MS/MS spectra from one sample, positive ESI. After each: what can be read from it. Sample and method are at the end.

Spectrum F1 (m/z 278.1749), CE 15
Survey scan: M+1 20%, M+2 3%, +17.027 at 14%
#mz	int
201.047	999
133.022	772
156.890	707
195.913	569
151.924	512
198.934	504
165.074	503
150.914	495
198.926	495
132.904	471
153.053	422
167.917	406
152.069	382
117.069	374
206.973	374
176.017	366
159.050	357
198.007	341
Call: Tentative composition C16H24NO3+. Some main peaks are unassigned, so the spectrum may be mixed. Eluted at 344 s.

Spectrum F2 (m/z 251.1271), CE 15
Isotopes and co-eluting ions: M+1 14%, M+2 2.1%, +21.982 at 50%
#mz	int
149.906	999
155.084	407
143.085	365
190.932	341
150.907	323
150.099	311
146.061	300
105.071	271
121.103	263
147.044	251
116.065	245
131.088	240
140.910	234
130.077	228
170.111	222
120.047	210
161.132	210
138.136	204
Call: Tentative composition C14H19O4+. Some main peaks are unassigned, so the spectrum may be mixed. Eluted at 360 s.

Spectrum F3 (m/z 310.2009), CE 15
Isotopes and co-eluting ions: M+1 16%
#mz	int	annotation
310.202	999	C17H28NO4+ precursor
144.103	765	C7H14NO2+ (C10H14O2 lost)
105.071	661	C8H9+
131.086	649	C10H11+ (C7H17NO4 lost)
121.102	547	C9H13+ (C8H15NO4 lost)
209.874	544
149.096	534	C10H13O+ (C7H15NO3 lost)
169.102	443	C13H13+ (C4H15NO4 lost)
251.129	424	C14H19O4+ (C3H9N lost)
295.205	400
128.062	394
171.118	357
107.050	353	C7H7O+
145.102	350	C11H13+ (C6H15NO4 lost)
277.192	332
250.901	322
197.133	309	C15H17+ (C2H11NO4 lost)
141.069	288	C11H9+ (C6H19NO4 lost)
Call: Tentative composition C17H28NO4+. Estimated probability 0.83. Eluted at 372 s.

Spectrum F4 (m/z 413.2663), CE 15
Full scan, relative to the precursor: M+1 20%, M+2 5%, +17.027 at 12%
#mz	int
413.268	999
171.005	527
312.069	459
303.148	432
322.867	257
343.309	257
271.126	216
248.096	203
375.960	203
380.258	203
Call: Tentatively Diisooctyl phthalate, CC(C)CCCCCOC(=O)c1ccccc1C(=O)OCCCCCC(C)C or a related isomer (C24H38O4, [M+Na]+). Eluted at 572 s.

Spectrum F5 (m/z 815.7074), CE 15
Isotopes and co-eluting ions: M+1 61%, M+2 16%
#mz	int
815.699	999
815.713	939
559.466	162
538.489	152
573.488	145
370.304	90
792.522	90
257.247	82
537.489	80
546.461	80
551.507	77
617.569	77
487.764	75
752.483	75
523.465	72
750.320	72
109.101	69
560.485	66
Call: Tentative composition C50H96NaO6+. The call may need more than this one scan. Eluted at 658 s.

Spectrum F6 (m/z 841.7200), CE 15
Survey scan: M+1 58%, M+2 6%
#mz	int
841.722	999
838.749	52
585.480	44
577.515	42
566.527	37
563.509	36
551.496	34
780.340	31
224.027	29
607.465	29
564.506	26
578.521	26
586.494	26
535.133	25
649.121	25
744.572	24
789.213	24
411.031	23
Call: Tentative composition C52H98NaO6+. Another ion of the same compound would help confirm this. Eluted at 712 s.

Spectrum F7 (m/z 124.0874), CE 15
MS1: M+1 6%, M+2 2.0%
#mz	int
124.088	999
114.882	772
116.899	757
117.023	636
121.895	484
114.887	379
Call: Tentative composition C6H10N3+. A better scan would help confirm this. Some main peaks are unassigned, so the spectrum may be mixed. Eluted at 720 s.

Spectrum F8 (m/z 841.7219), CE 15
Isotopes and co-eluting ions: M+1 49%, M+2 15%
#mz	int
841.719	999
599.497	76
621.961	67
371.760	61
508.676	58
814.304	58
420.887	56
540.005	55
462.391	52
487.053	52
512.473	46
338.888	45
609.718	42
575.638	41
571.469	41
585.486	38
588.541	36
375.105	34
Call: Tentative composition C52H98NaO6+. Another ion of the same compound would help confirm this. Eluted at 728 s.

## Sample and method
Acquired on: Waters SYNAPT G2-S
